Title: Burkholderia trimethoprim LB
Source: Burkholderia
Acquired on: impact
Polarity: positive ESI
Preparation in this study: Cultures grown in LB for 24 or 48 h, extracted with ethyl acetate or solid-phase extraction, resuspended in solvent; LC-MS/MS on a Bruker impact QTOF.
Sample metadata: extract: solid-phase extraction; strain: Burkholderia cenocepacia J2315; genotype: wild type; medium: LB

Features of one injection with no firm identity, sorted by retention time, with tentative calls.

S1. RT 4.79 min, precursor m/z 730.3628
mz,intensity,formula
244.183,999,C17H24O+•
70.070,532,
217.149,520,C9H21N4S+
147.124,221,
226.171,199,
229.171,195,C15H21N2+
340.157,165,
245.146,147,
129.111,144,
183.162,136,
337.247,121,
245.186,110,
155.092,99,C6H11N4O+
627.394,78,
What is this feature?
C35H52N7O8S+; most likely C35H51N7O8S as [M+H]+. No structure assigned. A better scan would help confirm this.

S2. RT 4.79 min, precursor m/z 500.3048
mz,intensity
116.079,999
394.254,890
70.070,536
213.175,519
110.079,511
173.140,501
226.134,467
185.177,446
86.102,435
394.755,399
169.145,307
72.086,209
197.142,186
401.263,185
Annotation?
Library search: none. No formula scored well. By mass alone: 173.140 C7H17N4O+, 169.145 C8H17N4+.

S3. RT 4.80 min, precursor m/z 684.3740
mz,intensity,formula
229.171,999,C15H21N2+
530.334,608,C28H44N5O5+ (loss of C6H6N2O3)
155.092,213,C6H11N4O+
531.337,203,
337.248,190,
365.244,176,C20H33N2O4+
251.168,107,C18H21N+•
230.130,107,C13H16N3O+
230.174,89,
594.367,88,C33H48N5O5+ (loss of CH2N2O3)
223.171,73,
183.162,72,
302.171,68,C13H24N3O5+
70.070,67,
Annotation?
C34H50N7O8+; most likely C34H49N7O8 as [M+H]+. No structure assigned. Likely class: Polypeptides. A better scan would help confirm this.

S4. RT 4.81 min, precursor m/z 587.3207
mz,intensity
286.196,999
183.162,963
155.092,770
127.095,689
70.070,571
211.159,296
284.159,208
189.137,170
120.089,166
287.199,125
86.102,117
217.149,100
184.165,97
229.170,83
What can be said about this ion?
Composition C29H43N6O7+; not identified further. A better scan would help confirm this.

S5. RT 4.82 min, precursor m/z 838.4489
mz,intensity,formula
337.247,999,C15H29N8O+
365.244,774,C20H33N2O4+
230.130,546,C13H16N3O+
594.367,330,
252.152,274,C18H20O+•
183.162,221,
245.146,207,
338.251,194,
155.092,183,C6H11N4O+
366.247,155,
217.149,148,
595.370,96,
70.070,83,
399.231,70,
Annotation?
C41H60N9O10+; most likely C41H59N9O10 as [M+H]+. No structure assigned. A better scan would help confirm this.
Chance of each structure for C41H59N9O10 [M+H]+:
  CCC(C)C(NC(=O)C1CCCN1C(=O)CNC(=O)C1CCCN1C(=O)C(Cc1ccccc1)NC(=O)C1CCCN1)C(=O)N1CCCC1C(=O)NC(CC(N)=O)C(=O)O: 0.46
  CC(C)CC(NC(=O)C1CCCN1C(=O)CNC(=O)C1CCCN1C(=O)C(Cc1ccccc1)NC(=O)C1CCCN1)C(=O)N1CCCC1C(=O)NC(CC(N)=O)C(=O)O (in silico): 0.04
  none of these: 0.50

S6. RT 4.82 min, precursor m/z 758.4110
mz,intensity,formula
344.206,999,C13H26N7O4+
227.119,612,C14H15N2O+
217.149,421,
70.070,281,
199.122,263,
245.145,228,
345.209,176,
229.134,164,C14H17N2O+
588.345,156,C35H46N3O5+ (loss of C2H10N4O5)
268.185,106,
247.147,101,
171.125,71,C7H15N4O+
228.122,61,
326.194,61,C13H24N7O3+
What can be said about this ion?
C37H56N7O10+; most likely C37H55N7O10 as [M+H]+. No structure assigned. A better scan would help confirm this.

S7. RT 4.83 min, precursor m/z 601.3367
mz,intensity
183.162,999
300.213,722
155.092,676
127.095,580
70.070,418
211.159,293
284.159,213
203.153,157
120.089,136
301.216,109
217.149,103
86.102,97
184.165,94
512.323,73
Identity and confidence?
Composition C30H45N6O7+; not identified further. A better scan would help confirm this.

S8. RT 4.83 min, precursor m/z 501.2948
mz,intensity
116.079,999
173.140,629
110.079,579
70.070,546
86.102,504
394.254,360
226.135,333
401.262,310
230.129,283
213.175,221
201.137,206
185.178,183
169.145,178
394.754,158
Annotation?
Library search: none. No formula scored well. By mass alone: 173.140 C7H17N4O+, 169.145 C8H17N4+.

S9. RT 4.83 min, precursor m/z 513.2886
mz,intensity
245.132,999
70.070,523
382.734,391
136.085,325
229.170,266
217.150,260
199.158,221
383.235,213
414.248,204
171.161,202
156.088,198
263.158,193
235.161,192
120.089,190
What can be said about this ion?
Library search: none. No formula scored well. By mass alone: 171.161 C8H19N4+.

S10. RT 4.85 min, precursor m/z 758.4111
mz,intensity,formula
344.206,999,C13H26N7O4+
227.119,614,C14H15N2O+
217.149,415,
70.070,277,
199.122,251,
245.145,217,
229.134,184,C14H17N2O+
345.209,162,
588.344,146,C35H46N3O5+ (loss of C2H10N4O5)
268.184,115,
247.147,114,
171.125,72,C7H15N4O+
228.122,70,
326.194,65,C13H24N7O3+
Annotation?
Ion formula probably C37H56N7O10+. A better scan would help confirm this.

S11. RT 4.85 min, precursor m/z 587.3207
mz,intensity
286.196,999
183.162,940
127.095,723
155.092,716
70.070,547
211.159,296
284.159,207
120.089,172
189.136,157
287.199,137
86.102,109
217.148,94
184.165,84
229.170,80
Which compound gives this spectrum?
Composition C29H43N6O7+; not identified further. A better scan would help confirm this.

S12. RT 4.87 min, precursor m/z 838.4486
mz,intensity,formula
337.247,999,C15H29N8O+
365.244,768,C20H33N2O4+
230.130,558,C13H16N3O+
252.152,276,C18H20O+•
594.366,248,
183.162,225,
245.146,196,
155.092,186,C6H11N4O+
338.250,185,
366.247,151,
217.149,143,
70.070,83,
595.370,74,
240.188,67,
Annotation?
C41H60N9O10+; most likely C41H59N9O10 as [M+H]+. No structure assigned. A better scan would help confirm this.
Chance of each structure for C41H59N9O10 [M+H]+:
  CCC(C)C(NC(=O)C1CCCN1C(=O)CNC(=O)C1CCCN1C(=O)C(Cc1ccccc1)NC(=O)C1CCCN1)C(=O)N1CCCC1C(=O)NC(CC(N)=O)C(=O)O: 0.35
  CC(C)CC(NC(=O)C1CCCN1C(=O)CNC(=O)C1CCCN1C(=O)C(Cc1ccccc1)NC(=O)C1CCCN1)C(=O)N1CCCC1C(=O)NC(CC(N)=O)C(=O)O (in silico): 0.03
  none of these: 0.62

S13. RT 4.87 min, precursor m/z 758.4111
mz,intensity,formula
344.206,999,C13H26N7O4+
227.118,607,C14H15N2O+
217.149,407,
70.070,336,
199.122,257,
245.145,231,
229.134,175,C14H17N2O+
345.209,162,
588.344,133,C35H46N3O5+ (loss of C2H10N4O5)
268.184,119,
247.146,102,
171.125,81,C7H15N4O+
228.121,68,
229.171,59,C15H21N2+
What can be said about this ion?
C37H56N7O10+; most likely C37H55N7O10 as [M+H]+. No structure assigned. Likely class: Carboxylic acids and derivatives. A better scan would help confirm this.
Chance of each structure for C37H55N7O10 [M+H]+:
  CC(NC(=O)C(N)C(C)C)C(=O)N1CCCC1C(=O)NC(Cc1ccccc1)C(=O)N1CCCC1C(=O)NC(CCC(=O)O)C(=O)NC(C(=O)O)C(C)C (in silico): 0.18
  none of these: 0.82

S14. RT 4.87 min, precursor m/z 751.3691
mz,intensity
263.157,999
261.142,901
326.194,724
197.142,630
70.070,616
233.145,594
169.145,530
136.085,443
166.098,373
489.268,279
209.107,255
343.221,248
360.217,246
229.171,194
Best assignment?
Ion formula probably C38H51N6O10+. A better scan would help confirm this.

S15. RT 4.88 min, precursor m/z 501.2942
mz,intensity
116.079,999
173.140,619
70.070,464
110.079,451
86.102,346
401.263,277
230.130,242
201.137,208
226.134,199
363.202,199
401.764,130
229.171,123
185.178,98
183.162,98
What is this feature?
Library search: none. No formula scored well. By mass alone: 173.140 C7H17N4O+.
